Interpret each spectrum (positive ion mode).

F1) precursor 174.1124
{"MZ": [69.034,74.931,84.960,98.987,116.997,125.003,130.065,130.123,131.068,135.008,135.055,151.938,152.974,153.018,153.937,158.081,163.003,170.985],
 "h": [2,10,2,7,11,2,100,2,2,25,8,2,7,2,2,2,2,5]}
Composition C8H16NO3+; not identified further. This scan alone may not settle the call. Some main peaks are unassigned, so the spectrum may be mixed. Elutes at 5.1 min.

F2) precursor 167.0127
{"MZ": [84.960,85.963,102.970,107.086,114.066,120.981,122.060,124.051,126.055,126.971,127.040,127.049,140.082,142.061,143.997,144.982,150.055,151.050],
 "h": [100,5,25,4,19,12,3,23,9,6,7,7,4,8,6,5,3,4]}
Reads as inorganic or metal-containing ion. This scan alone may not settle the call. Elutes at 5.9 min.

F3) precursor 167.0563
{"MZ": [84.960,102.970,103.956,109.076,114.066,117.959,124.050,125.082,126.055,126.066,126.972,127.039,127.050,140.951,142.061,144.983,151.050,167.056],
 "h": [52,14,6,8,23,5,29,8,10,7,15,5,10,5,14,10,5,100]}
Likely formula C6H6N4O2 ([M+H]+, ion C6H7N4O2+). Elutes at 7.8 min.

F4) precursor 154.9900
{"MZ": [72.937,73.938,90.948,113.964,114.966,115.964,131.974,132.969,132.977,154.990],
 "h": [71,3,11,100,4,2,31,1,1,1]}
Reads as inorganic or metal-containing ion. Elutes at 12.1 min.

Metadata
Acquired on: Q Exactive
Method: C18 RP-UHPLC, positive mode, Q Exactive
Run type: blank
Dataset: IIN - Seed Urine Data
Tags: Urine, Diabetes, Human
